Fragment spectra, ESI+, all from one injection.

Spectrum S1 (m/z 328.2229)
70.0654   100 [C4H8N+], 72.0810   28 [C4H10N+], 84.0445   40 [C4H6NO+], 86.0965   20 [C5H12N+], 116.0706   16 [C5H10NO2+], 118.0862   6 [C5H12NO2+], 130.0499   21 [C5H8NO3+], 183.1492   12 [C10H19N2O+], 197.1284   6 [C10H17N2O2+], 211.1440   6 [C11H19N2O2+], 215.1392   32 [C10H19N2O3+], 229.1546   42 [C11H21N2O3+], 231.0434   14, 328.2236   11 [precursor]
Annotation: Tentatively Ile-Pro-Val, CCC(C)C(N)C(=O)N1CCCC1C(=O)NC(C(=O)O)C(C)C or a related isomer (C16H29N3O4, [M+H]+). Retention 467 s.
Structure candidates for C16H29N3O4 [M+H]+, most likely first: Diprotin B, CC(C)CC(NC(=O)C1CCCN1C(=O)C(N)C(C)C)C(=O)O: 0.18; CCC(C)C(NC(=O)C1CCCN1C(=O)C(N)C(C)C)C(=O)O: 0.12; Ile-Pro-Val, CCC(C)C(N)C(=O)N1CCCC1C(=O)NC(C(=O)O)C(C)C: 0.11; Leu-Pro-Val, CC(C)CC(N)C(=O)N1CCCC1C(=O)NC(C(=O)O)C(C)C: 0.04; something else: 0.55

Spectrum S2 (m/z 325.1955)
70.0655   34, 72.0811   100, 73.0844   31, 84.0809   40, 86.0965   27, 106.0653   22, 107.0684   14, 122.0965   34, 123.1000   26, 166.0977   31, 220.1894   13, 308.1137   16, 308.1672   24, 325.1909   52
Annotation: Ion formula probably C16H26N3O4+. The selected precursor is its M+1 isotope peak. Retention 468 s.

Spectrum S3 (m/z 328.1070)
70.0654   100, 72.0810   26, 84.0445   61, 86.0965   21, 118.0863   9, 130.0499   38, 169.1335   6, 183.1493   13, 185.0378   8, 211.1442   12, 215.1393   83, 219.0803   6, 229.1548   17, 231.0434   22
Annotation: Fragments with one fitting formula: 169.1335 C9H17N2O+, 130.0499 C5H8NO3+, 118.0863 C5H12NO2+, 86.0965 C5H12N+, 84.0445 C4H6NO+, 72.0810 C4H10N+, 70.0654 C4H8N+. Often a marker: 86.0965 (leucine or isoleucine immonium), 84.0445 (glutamate or glutamine fragment), 70.0654 (proline immonium); isomers are possible. No formula scored well. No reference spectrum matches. Retention 469 s.

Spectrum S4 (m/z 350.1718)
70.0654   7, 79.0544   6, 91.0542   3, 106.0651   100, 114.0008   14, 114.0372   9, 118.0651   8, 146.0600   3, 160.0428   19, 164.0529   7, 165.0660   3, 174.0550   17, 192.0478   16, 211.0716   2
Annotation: Fragments with one fitting formula: 118.0651 C8H8N+, 106.0651 C7H8N+, 79.0544 C6H7+, 70.0654 C4H8N+. No formula scored well. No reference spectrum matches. Retention 470 s.

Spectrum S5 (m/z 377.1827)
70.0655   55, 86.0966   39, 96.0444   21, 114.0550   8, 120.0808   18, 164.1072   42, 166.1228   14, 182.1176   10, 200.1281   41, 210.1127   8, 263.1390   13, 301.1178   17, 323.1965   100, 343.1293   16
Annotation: Fragments with one fitting formula: 166.1228 C10H16NO+, 164.1072 C10H14NO+, 120.0808 C8H10N+, 114.0550 C5H8NO2+, 96.0444 C5H6NO+, 86.0966 C5H12N+, 70.0655 C4H8N+. Often a marker: 120.0808 (phenylalanine immonium), 86.0966 (leucine or isoleucine immonium), 70.0655 (proline immonium); isomers are possible. No formula scored well. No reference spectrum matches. Retention 470 s.

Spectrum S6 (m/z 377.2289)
70.0654   31 [C4H8N+], 84.0809   7 [C5H10N+], 86.0965   37 [C5H12N+], 96.0444   21 [C5H6NO+], 120.0808   14 [C8H10N+], 164.1071   42 [C10H14NO+], 166.1226   13 [C10H16NO+], 182.1175   9 [C10H16NO2+], 200.1280   40 [C10H18NO3+], 210.1124   8, 295.2011   8 [C16H27N2O3+], 301.1175   7, 323.1964   100 [C17H27N2O4+], 343.1288   7
Annotation: Ion C17H33N2O7+, likely [M+H]+ of C17H32N2O7; structure open. A better scan would help confirm this. Retention 471 s.

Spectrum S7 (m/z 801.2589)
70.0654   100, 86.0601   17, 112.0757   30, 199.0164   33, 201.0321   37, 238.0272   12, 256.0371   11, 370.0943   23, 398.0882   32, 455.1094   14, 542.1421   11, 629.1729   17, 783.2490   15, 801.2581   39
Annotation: Losses from the precursor: H2O to 783.2490. Fragments with one fitting formula: 112.0757 C6H10NO+, 86.0601 C4H8NO+, 70.0654 C4H8N+. Often a marker: 70.0654 (proline immonium); isomers are possible. No formula scored well. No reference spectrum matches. Retention 472 s.

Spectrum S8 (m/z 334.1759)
70.0654   100 [C4H8N+], 72.0810   7 [C4H10N+], 84.0445   7 [C4H6NO+], 86.0965   10 [C5H12N+], 116.0706   12 [C5H10NO2+], 120.0808   19 [C8H10N+], 130.0650   8 [C9H8N+], 141.1022   26 [C7H13N2O+], 159.0916   8 [C10H11N2+], 169.0971   18 [C8H13N2O2+], 187.1077   7 [C8H15N2O3+], 188.0705   10 [C11H10NO2+], 263.1386   40 [C14H19N2O3+], 334.1761   12 [precursor]
Annotation: Tentatively Ala-Phe-Pro, CC(N)C(=O)NC(Cc1ccccc1)C(=O)N1CCCC1C(=O)O or a related isomer (C17H23N3O4, [M+H]+). Retention 472 s.
Structure candidates for C17H23N3O4 [M+H]+, most likely first: Ala-Phe-Pro, CC(N)C(=O)NC(Cc1ccccc1)C(=O)N1CCCC1C(=O)O: 0.26; Ala-Pro-Phe, CC(N)C(=O)N1CCCC1C(=O)NC(Cc1ccccc1)C(=O)O: 0.22; something else: 0.52

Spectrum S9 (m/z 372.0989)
70.0654   100 [C4H8N+], 72.0811   14 [C4H10N+], 84.0445   15 [C4H6NO+], 84.0808   24 [C5H10N+], 86.0965   46 [C5H12N+], 110.0713   20 [C5H8N3+], 136.0756   15 [C8H10NO+], 144.1019   13 [C7H14NO2+], 146.1176   11, 156.0762   12 [C6H10N3O2+], 182.0247   44, 196.0369   44 [C10H7NNaO2+], 259.1285   18, 372.1000   12 [precursor]
Annotation: Tentatively Ampicillin, CC1(C)SC2C(NC(=O)C(N)c3ccccc3)C(=O)N2C1C(=O)O or a related isomer (C16H19N3O4S, [M+Na]+). A better scan would help confirm this. Retention 473 s.
Structure candidates for C16H19N3O4S [M+Na]+, most likely first: Ampicillin, CC1(C)SC2C(NC(=O)C(N)c3ccccc3)C(=O)N2C1C(=O)O: 0.68; CC1(C(=O)O)CSC2C(NC(=O)C(N)c3ccccc3)C(=O)N2C1: 0.03; something else: 0.29

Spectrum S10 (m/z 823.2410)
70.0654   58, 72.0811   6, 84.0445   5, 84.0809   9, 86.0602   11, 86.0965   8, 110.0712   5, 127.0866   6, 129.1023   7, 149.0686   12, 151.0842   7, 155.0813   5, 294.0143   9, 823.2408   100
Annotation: Fragments with one fitting formula: 155.0813 C7H11N2O2+, 129.1023 C6H13N2O+, 127.0866 C6H11N2O+, 110.0712 C5H8N3+, 86.0965 C5H12N+, 86.0602 C4H8NO+, 84.0809 C5H10N+, 84.0445 C4H6NO+, 72.0811 C4H10N+, 70.0654 C4H8N+. Often a marker: 70.0654 (proline immonium); isomers are possible. No formula scored well. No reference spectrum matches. Retention 473 s.

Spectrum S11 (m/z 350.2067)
70.0654   8 [C4H8N+], 79.0544   5 [C6H7+], 106.0651   100 [C7H8N+], 114.0008   12, 114.0372   8, 118.0651   7 [C8H8N+], 136.0617   7, 145.0495   5 [C6H9O4+], 160.0427   18, 164.0529   6, 174.0550   16 [C10H8NO2+], 192.0477   16, 202.1072   10 [C9H16NO4+], 243.1463   6
Annotation: Ion formula probably C18H28N3O4+. A better scan would help confirm this. Retention 476 s.
Structure candidates for C18H27N3O4 [M+H]+, most likely first: Phe-Ile-Ala, CCC(C)C(NC(=O)C(N)Cc1ccccc1)C(=O)NC(C)C(=O)O: 0.04; Leu-Phe-Ala, CC(C)CC(N)C(=O)NC(Cc1ccccc1)C(=O)NC(C)C(=O)O: 0.04; Ile-Phe-Ala, CCC(C)C(N)C(=O)NC(Cc1ccccc1)C(=O)NC(C)C(=O)O: 0.03; something else: 0.89

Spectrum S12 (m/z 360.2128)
70.0290   6 [C3H4NO+], 70.0654   25 [C4H8N+], 72.0810   5 [C4H10N+], 86.0965   100 [C5H12N+], 120.0807   5 [C8H10N+], 132.1019   13 [C6H14NO2+], 183.1128   3, 201.1232   30 [C9H17N2O3+], 213.1233   4, 229.1182   13 [C10H17N2O4+], 229.1534   3, 247.1287   56 [C10H19N2O5+], 263.1387   4 [C14H19N2O3+], 360.2107   6 [precursor]
Annotation: Tentatively Leu-Asp-Ile, CCC(C)C(NC(=O)C(CC(=O)O)NC(=O)C(N)CC(C)C)C(=O)O or a related isomer (C16H29N3O6, [M+H]+). Retention 476 s.
Structure candidates for C16H29N3O6 [M+H]+, most likely first: Ile-Asp-Ile, CCC(C)C(N)C(=O)NC(CC(=O)O)C(=O)NC(C(=O)O)C(C)CC: 0.13; Leu-Asp-Ile, CCC(C)C(NC(=O)C(CC(=O)O)NC(=O)C(N)CC(C)C)C(=O)O: 0.08; Ile-Asp-Leu, CCC(C)C(N)C(=O)NC(CC(=O)O)C(=O)NC(CC(C)C)C(=O)O: 0.06; Leu-Asp-Leu, CC(C)CC(N)C(=O)NC(CC(=O)O)C(=O)NC(CC(C)C)C(=O)O: 0.06; something else: 0.67

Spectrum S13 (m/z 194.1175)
93.0698   1, 103.0541   3, 107.0491   2, 120.0807   100 [C8H10N+ phenylalanine immonium], 135.0439   11 [C8H7O2+], 135.0802   2, 136.0616   1, 194.1175   13 [precursor]
Annotation: Likely Ethyl L-phenylalanate, CCOC(=O)C(N)Cc1ccccc1 (C11H15NO2, [M+H]+). Retention 477 s.
Structure candidates for C11H15NO2 [M+H]+, most likely first: Ethyl L-phenylalanate, CCOC(=O)C(N)Cc1ccccc1: 0.80; something else: 0.20

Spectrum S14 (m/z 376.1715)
70.0654   47 [C4H8N+], 72.0810   21 [C4H10N+], 84.0445   94 [C4H6NO+], 84.0808   24 [C5H10N+], 86.0965   100 [C5H12N+], 102.0549   72 [C4H8NO2+], 116.0705   24 [C5H10NO2+], 120.0808   38 [C8H10N+], 130.0498   41 [C5H8NO3+], 132.1017   22 [C6H14NO2+], 182.0450   29 [C8H8NO4+], 199.0710   15 [C8H11N2O4+], 217.0820   67 [C8H13N2O5+], 245.0768   54 [C9H13N2O6+]
Annotation: Tentatively Asp-Glu-Leu, CC(C)CC(NC(=O)C(CCC(=O)O)NC(=O)C(N)CC(=O)O)C(=O)O or a related isomer (C15H25N3O8, [M+H]+). Retention 479 s.
Structure candidates for C15H25N3O8 [M+H]+, most likely first: Asp-Glu-Ile, CCC(C)C(NC(=O)C(CCC(=O)O)NC(=O)C(N)CC(=O)O)C(=O)O: 0.09; Asp-Glu-Leu, CC(C)CC(NC(=O)C(CCC(=O)O)NC(=O)C(N)CC(=O)O)C(=O)O: 0.08; something else: 0.83

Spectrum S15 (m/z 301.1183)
70.0654   8 [C4H8N+], 84.0808   4, 86.0965   5, 142.1226   33, 185.0710   18 [C11H9N2O+], 188.0679   4, 211.0866   34 [C13H11N2O+], 235.0869   5 [C15H11N2O+], 237.1024   4, 239.0813   19 [C14H11N2O2+], 247.0867   8 [C16H11N2O+], 265.0966   5 [C16H13N2O2+], 283.1072   100 [C16H15N2O3+], 301.1190   93 [precursor]
Annotation: [M+H]+ of C16H16N2O4; best candidate, uncertain: 3,4,5-trihydroxy-1-(9H-pyrido[3,4-b]indol-1-yl)pentan-1-one, O=C(CC(O)C(O)CO)c1nccc2c1[nH]c1ccccc12. Retention 481 s.
Structure candidates for C16H16N2O4 [M+H]+, most likely first: 3,4,5-trihydroxy-1-(9H-pyrido[3,4-b]indol-1-yl)pentan-1-one, O=C(CC(O)C(O)CO)c1nccc2c1[nH]c1ccccc12: 0.61; 3,4,5-trihydroxy-2-(9H-pyrido[3,4-b]indol-1-yl)pentanal, O=CC(c1nccc2c1[nH]c1ccccc12)C(O)C(O)CO: 0.03; something else: 0.36

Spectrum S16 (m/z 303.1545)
70.0654   3, 71.0494   7 [C4H7O+], 85.0649   25 [C5H9O+ (*C=C(C)CCO)], 86.0601   6 [C4H8NO+], 86.0965   5 [C5H12N+], 87.0997   2, 95.0491   18 [C6H7O+], 113.0597   100 [C6H9O2+ (*C(=O)C=C(C)CCO)], 114.0549   75 [C5H8NO2+], 131.0815   34 [C5H11N2O2+], 155.0815   2, 173.0921   16 [C7H13N2O3+], 191.1025   2, 239.1181   2
Annotation: Likely CC(=O)NC(CCCN(O)C(=O)C=C(C)CCO)C(=O)O (C13H22N2O6, [M+H]+). Retention 482 s.
Structure candidates for C13H22N2O6 [M+H]+, most likely first: CC(=O)NC(CCCN(O)C(=O)C=C(C)CCO)C(=O)O: 0.74; something else: 0.26

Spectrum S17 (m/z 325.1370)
70.0654   4 [C4H8N+], 84.0808   3 [C5H10N+], 108.0419   4 [C4H7NNaO+], 136.0369   10 [C5H7NNaO2+], 138.1025   6, 153.0522   2 [C6H10NaO3+], 166.0977   4, 178.0475   2 [C7H9NNaO3+], 195.0739   11 [C7H12N2NaO3+], 213.0846   6 [C7H14N2NaO4+], 221.1285   3 [C12H17N2O2+], 237.1212   3 [C10H18N2NaO3+], 295.1266   2 [C12H20N2NaO5+], 325.1370   100 [precursor]
Annotation: Likely CC(=O)NC(CCCN(O)C(=O)C=C(C)CCO)C(=O)O (C13H22N2O6, [M+Na]+). This ion alone may not settle the call. Retention 482 s.

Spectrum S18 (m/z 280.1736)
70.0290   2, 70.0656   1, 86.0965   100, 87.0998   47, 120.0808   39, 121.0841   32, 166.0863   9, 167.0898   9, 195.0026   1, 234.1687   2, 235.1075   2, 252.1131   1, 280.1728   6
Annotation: Tentatively H-Leu-Phe-OH, CC(C)CC(N)C(=O)NC(Cc1ccccc1)C(=O)O or a related isomer (C15H22N2O3, [M+H]+). The selected precursor is its M+1 isotope peak. Retention 485 s.

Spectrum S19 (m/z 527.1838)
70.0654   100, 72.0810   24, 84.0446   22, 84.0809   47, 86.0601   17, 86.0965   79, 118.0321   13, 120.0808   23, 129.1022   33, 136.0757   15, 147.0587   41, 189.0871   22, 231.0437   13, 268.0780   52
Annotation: Fragments with one fitting formula: 136.0757 C8H10NO+, 129.1022 C6H13N2O+, 120.0808 C8H10N+, 86.0965 C5H12N+, 86.0601 C4H8NO+, 84.0809 C5H10N+, 84.0446 C4H6NO+, 72.0810 C4H10N+, 70.0654 C4H8N+. Often a marker: 120.0808 (phenylalanine immonium), 86.0965 (leucine or isoleucine immonium), 84.0809 (lysine or pipecolate immonium); isomers are possible. Ranked ion formulas (unconfirmed): C27H31N2O7S+ (score 0.09, explains 93%). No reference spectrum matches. Retention 486 s.

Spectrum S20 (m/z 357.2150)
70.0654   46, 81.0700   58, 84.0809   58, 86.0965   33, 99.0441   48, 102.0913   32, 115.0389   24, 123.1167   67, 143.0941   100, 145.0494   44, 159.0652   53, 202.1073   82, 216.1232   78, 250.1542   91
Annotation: Fragments with one fitting formula: 123.1167 C9H15+, 115.0389 C5H7O3+, 102.0913 C5H12NO+, 99.0441 C5H7O2+, 86.0965 C5H12N+, 84.0809 C5H10N+, 81.0700 C6H9+, 70.0654 C4H8N+. Often a marker: 86.0965 (leucine or isoleucine immonium), 84.0809 (lysine or pipecolate immonium), 70.0654 (proline immonium); isomers are possible. No formula scored well. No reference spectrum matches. Retention 488 s.

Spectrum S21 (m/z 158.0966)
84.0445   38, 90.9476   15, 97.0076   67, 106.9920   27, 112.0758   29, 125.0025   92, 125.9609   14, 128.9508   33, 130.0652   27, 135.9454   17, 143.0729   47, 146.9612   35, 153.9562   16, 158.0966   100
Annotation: Ion formula C11H12N+; adduct and structure open. Possibly formed in the source. Much of the strong signal is not assigned to this ion. Retention 489 s.

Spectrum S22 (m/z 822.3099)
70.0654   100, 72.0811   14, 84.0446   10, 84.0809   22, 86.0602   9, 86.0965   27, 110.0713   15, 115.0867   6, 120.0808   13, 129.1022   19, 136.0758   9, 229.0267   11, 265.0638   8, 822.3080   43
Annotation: Fragments with one fitting formula: 136.0758 C8H10NO+, 129.1022 C6H13N2O+, 120.0808 C8H10N+, 115.0867 C5H11N2O+, 110.0713 C5H8N3+, 86.0965 C5H12N+, 86.0602 C4H8NO+, 84.0809 C5H10N+, 84.0446 C4H6NO+, 72.0811 C4H10N+, 70.0654 C4H8N+. Often a marker: 86.0965 (leucine or isoleucine immonium), 84.0809 (lysine or pipecolate immonium), 70.0654 (proline immonium); isomers are possible. No formula scored well. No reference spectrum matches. Retention 490 s.

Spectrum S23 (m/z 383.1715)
91.0542   8 [C7H7+], 106.0651   100 [C7H8N+], 118.0651   8 [C8H8N+], 146.0600   5 [C9H8NO+], 148.0756   21 [C9H10NO+], 163.0866   7 [C9H11N2O+], 176.0706   9 [C10H10NO2+], 191.0815   6 [C10H11N2O2+], 193.0972   24 [C10H13N2O2+], 194.0964   5 [C14H12N+], 222.0914   8 [C15H12NO+], 251.1177   6 [C16H15N2O+], 252.0725   16, 279.1123   10 [C17H15N2O2+]
Annotation: Ion C20H23N4O4+, likely [M+H]+ of C20H22N4O4; structure open. Retention 490 s.

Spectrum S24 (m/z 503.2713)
70.0654   17 [C4H8N+], 84.0445   53 [C4H6NO+], 84.0808   8 [C5H10N+], 86.0965   100 [C5H12N+], 102.0550   58 [C4H8NO2+], 129.0658   17 [C5H9N2O2+], 132.1020   18 [C6H14NO2+], 141.0659   9 [C6H9N2O2+], 197.1285   86 [C10H17N2O2+], 215.1392   49 [C10H19N2O3+], 225.1235   28 [C11H17N2O3+], 243.1339   73 [C11H19N2O4+], 261.1443   9 [C11H21N2O5+], 354.1667   9 [C16H24N3O6+]
Annotation: Tentatively CC(C)CC(N)C(=O)NC(CCC(=O)O)C(=O)NC(CCC(=O)O)C(=O)NC(CC(C)C)C(=O)O or a related isomer (C22H38N4O9, [M+H]+). Retention 491 s.
Structure candidates for C22H38N4O9 [M+H]+, most likely first: CC(C)CC(N)C(=O)NC(CCC(=O)O)C(=O)NC(CCC(=O)O)C(=O)NC(CC(C)C)C(=O)O: 0.34; something else: 0.66

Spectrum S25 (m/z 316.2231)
70.0655   11 [C4H8N+], 72.0810   51 [C4H10N+], 81.0700   17 [C6H9+], 85.0397   9 [C3H5N2O+], 86.0965   100 [C5H12N+], 107.0491   9 [C7H7O+], 115.0502   15 [C4H7N2O2+], 123.1169   24 [C9H15+], 132.1019   14 [C6H14NO2+], 143.0452   18 [C5H7N2O3+], 143.1179   49 [C7H15N2O+], 146.1176   41 [C7H16NO2+], 171.1127   18 [C8H15N2O2+], 185.0558   36
Annotation: Ion formula probably C15H30N3O4+. Retention 491 s.
Structure candidates for C15H29N3O4 [M+H]+, most likely first: Leu-Ala-Ile, CCC(C)C(NC(=O)C(C)NC(=O)C(N)CC(C)C)C(=O)O: 0.15; Ile-Ala-Ile, CCC(C)C(N)C(=O)NC(C)C(=O)NC(C(=O)O)C(C)CC: 0.08; something else: 0.77

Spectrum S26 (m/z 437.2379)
70.0654   8 [C4H8N+], 72.0810   62 [C4H10N+], 84.0809   4 [C5H10N+], 86.0965   6 [C5H12N+], 120.0809   6 [C8H10N+], 129.1022   20 [C6H13N2O+], 136.0757   8 [C8H10NO+], 157.0973   11 [C7H13N2O2+], 160.0428   5, 182.0813   7 [C9H12NO3+], 211.1441   5 [C11H19N2O2+], 256.1653   4 [C12H22N3O3+], 281.1493   11 [C14H21N2O4+], 437.2373   100 [precursor]
Annotation: Ion C21H33N4O6+, likely [M+H]+ of C21H32N4O6; structure open. A better scan would help confirm this. Retention 492 s.

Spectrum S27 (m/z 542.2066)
91.0542   9 [C7H7+], 106.0651   100 [C7H8N+], 114.0372   6 [C5H8NS+], 118.0651   6 [C8H8N+], 146.0599   6 [C9H8NO+], 148.0757   24 [C9H10NO+], 160.0428   15 [C6H10NO2S+], 163.0866   7 [C9H11N2O+], 173.0710   7 [C10H9N2O+], 176.0706   11 [C10H10NO2+], 193.0972   43 [C10H13N2O2+], 201.0659   11, 279.1123   6, 333.0901   15
Annotation: Ion C26H32N5O6S+, likely [M+H]+ of C26H31N5O6S; structure open. Retention 493 s.

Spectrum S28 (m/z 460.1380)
70.0654   29 [C4H8N+], 72.0811   13 [C4H10N+], 76.0218   91 [C2H6NS+], 84.0445   23 [C4H6NO+], 86.0965   45 [C5H12N+], 102.0914   20 [C5H12NO+], 116.0164   27 [C4H6NOS+], 130.0499   17 [C5H8NO3+], 144.0116   20 [C5H6NO2S+], 153.0547   23 [C8H9O3+], 162.0220   66 [C5H8NO3S+], 179.0486   100, 233.0593   29, 308.0905   58 [C10H18N3O6S+]
Annotation: Ion formula probably C18H26N3O9S+. Class: Carboxylic acids and derivatives. Retention 493 s.

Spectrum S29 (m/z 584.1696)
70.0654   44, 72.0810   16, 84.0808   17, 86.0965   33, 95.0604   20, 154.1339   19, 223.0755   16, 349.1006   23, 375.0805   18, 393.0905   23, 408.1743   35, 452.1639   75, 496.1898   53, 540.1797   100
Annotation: Losses from the precursor: CO2 to 540.1797. Fragments with one fitting formula: 154.1339 C8H16N3+, 95.0604 C5H7N2+, 86.0965 C5H12N+, 84.0808 C5H10N+, 72.0810 C4H10N+, 70.0654 C4H8N+. Often a marker: 86.0965 (leucine or isoleucine immonium), 84.0808 (lysine or pipecolate immonium), 70.0654 (proline immonium); isomers are possible. Ranked ion formulas (unconfirmed): C28H30N3O9S+ (score 0.15, explains 100%). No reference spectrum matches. Retention 494 s.

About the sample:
Source: Penicillium
Instrument: Q Exactive
Preparation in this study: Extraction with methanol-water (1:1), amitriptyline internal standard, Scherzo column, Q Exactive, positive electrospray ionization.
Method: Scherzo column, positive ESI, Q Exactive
Extract: methanol-water (1:1)
Time: 1 month
Material: fungal Mycelia
Project: Tomato Endophyte Positive Mode
Tags: Tomato, Endophyte
MassIVE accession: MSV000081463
